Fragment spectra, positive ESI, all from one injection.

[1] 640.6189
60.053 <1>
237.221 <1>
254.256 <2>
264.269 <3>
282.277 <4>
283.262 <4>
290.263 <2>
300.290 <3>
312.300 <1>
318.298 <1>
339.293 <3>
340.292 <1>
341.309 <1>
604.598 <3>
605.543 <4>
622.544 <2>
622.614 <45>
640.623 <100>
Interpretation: Likely formula C40H81NO4 ([M+H]+, ion C40H82NO4+). Likely class: Sphingolipids. Estimated probability 0.93. Observed at 496 s.
Annotated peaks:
- m/z 640.623 C40H82NO4+ (precursor)
- m/z 622.614 C40H80NO3+ (H2O lost)
- m/z 604.598 C40H78NO2+ (2 H2O lost)
- m/z 300.290 C18H38NO2+
- m/z 283.262 C18H35O2+
- m/z 282.277 C18H36NO+
- m/z 264.269 C18H34N+

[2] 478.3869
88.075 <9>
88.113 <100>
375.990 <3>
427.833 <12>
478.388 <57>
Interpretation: Ion formula probably C29H52NO4+. Estimated probability 0.87. Observed at 496 s.
Annotated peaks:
- m/z 478.388 C29H52NO4+ (precursor)
- m/z 88.113 C5H14N+
- m/z 88.075 C4H10NO+

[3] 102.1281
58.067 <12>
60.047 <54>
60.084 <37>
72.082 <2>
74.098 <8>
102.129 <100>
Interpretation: Ion formula probably C6H16N+. Observed at 501 s.

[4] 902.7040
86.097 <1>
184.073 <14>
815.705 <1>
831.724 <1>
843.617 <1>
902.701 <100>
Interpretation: Ion formula probably C54H97NO7P+. Likely class: Glycerophospholipids. Estimated probability 0.72. Observed at 505 s.
Annotated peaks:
- m/z 902.701 C54H97NO7P+ (precursor)
- m/z 184.073 C5H15NO4P+
- m/z 86.097 C5H12N+

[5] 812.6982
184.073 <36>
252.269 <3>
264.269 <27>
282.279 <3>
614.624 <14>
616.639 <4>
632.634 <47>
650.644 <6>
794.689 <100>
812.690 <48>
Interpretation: Mass differences fit H2O to 794.689, C6H12O6 to 632.634. Observed at 504 s.

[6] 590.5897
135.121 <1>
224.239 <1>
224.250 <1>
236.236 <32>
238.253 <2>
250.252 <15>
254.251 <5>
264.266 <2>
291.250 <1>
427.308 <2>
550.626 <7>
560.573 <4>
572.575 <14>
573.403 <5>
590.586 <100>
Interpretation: Tentatively the lipid Cer 39:1;O2 (C39H77NO3, [M+H-H2O]+). Estimated probability 0.55. Observed at 499 s.
Annotated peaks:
- m/z 590.586 C39H76NO2+ (precursor)
- m/z 572.575 C39H74NO+ (H2O lost)
- m/z 560.573 C38H74NO+ (CH2O lost)
- m/z 264.266 C18H34N+
- m/z 250.252 C17H32N+
- m/z 238.253 C16H32N+
- m/z 236.236 C16H30N+

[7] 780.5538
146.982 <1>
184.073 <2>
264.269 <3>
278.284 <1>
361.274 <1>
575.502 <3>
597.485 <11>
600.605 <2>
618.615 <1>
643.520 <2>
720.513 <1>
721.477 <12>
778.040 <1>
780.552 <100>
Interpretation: Likely the lipid PC 36:5 (C44H78NO8P, [M+H]+). Estimated probability 0.88. Observed at 484 s.
Annotated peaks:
- m/z 780.552 C44H79NO8P+ (precursor)
- m/z 721.477 C41H70O8P+ (C3H9N lost)
- m/z 643.520 C41H72O3P+
- m/z 600.605 C41H78NO+
- m/z 575.502 C37H67O4+
- m/z 361.274 C23H37O3+
- m/z 278.284 C19H36N+
- m/z 264.269 C18H34N+
- m/z 184.073 C5H15NO4P+

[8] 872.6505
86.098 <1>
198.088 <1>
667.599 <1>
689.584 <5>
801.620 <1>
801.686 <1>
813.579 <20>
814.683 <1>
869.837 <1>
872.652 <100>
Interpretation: Likely the lipid PC O-42:5 (C50H92NO7P, [M+Na]+). A better scan would help confirm this. Estimated probability 0.80. Observed at 487 s.
Annotated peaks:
- m/z 872.652 C50H92NNaO7P+ (precursor)
- m/z 813.579 C47H83NaO7P+ (C3H9N lost)

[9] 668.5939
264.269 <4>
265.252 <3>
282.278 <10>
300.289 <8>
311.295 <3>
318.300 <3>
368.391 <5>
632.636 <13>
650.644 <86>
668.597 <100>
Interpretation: Ion formula C42H79NNaO3+; adduct and structure open. Another ion of the same compound would help confirm this. Observed at 489 s.

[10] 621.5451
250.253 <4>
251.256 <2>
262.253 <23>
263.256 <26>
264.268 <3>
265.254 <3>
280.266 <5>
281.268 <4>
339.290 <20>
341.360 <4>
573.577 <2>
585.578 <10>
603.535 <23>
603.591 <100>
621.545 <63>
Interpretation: Ion formula probably C39H73O5+. Some main peaks are unassigned, so the spectrum may be mixed. Observed at 486 s.

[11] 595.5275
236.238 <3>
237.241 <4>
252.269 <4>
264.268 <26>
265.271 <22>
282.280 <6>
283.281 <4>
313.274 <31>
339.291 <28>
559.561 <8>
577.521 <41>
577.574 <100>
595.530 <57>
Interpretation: Ion formula C37H71O5+; adduct and structure open. Observed at 478 s.

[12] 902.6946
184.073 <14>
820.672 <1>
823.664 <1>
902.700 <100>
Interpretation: Ion formula probably C54H97NO7P+. A better scan would help confirm this. Estimated probability 0.53. Observed at 490 s.
Annotated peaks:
- m/z 902.700 C54H97NO7P+ (precursor)
- m/z 820.672 C53H91NO3P+ (CH6O4 lost)
- m/z 184.073 C5H15NO4P+

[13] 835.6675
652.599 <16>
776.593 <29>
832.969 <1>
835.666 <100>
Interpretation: Likely the lipid SM 42:2;O2 (C47H93N2O6P, [M+Na]+). Estimated probability 0.82. Observed at 482 s.
Annotated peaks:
- m/z 835.666 C47H93N2NaO6P+ (precursor)
- m/z 776.593 C44H84NNaO6P+ (C3H9N lost)

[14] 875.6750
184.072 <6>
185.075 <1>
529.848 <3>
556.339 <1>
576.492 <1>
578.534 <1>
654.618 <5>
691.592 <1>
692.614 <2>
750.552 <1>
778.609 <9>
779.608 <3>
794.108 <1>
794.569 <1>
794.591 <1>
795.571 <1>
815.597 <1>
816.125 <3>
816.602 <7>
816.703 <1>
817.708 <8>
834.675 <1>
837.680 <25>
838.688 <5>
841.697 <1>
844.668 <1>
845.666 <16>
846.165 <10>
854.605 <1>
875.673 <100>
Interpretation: Mass differences fit CH2O to 845.666, C3H9N to 816.602. Observed at 503 s.

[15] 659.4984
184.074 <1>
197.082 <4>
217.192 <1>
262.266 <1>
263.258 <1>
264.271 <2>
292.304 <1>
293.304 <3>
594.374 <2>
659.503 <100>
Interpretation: Ion formula probably C39H72KO5+. Another ion of the same compound would help confirm this. Observed at 486 s.

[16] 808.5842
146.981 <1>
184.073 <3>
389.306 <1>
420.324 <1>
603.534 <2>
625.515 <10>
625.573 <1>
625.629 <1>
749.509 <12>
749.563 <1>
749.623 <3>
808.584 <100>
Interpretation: Ion formula probably C44H84NNaO8P+. Likely class: Glycerophospholipids. Estimated probability 0.53. Observed at 494 s.
Annotated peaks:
- m/z 808.584 C44H84NNaO8P+ (precursor)
- m/z 749.509 C41H75NaO8P+ (C3H9N lost)
- m/z 625.573 C39H77O5+
- m/z 389.306 C25H41O3+
- m/z 146.981 C2H5NaO4P+

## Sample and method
Species: Homo sapiens
Preparation in this study: Serum lipid extraction.
Study design: Serum lipidomics of patients with secondary progressive multiple sclerosis (SPMS) compared with benign multiple sclerosis (BMS). The aim is to find lipid biomarkers that distinguish SPMS from BMS. Pooled plasma, lipid standards and experiment pool runs serve as controls.
This injection: clinical group: benign multiple sclerosis; method: LC-QTOF positive mode; material: serum
Data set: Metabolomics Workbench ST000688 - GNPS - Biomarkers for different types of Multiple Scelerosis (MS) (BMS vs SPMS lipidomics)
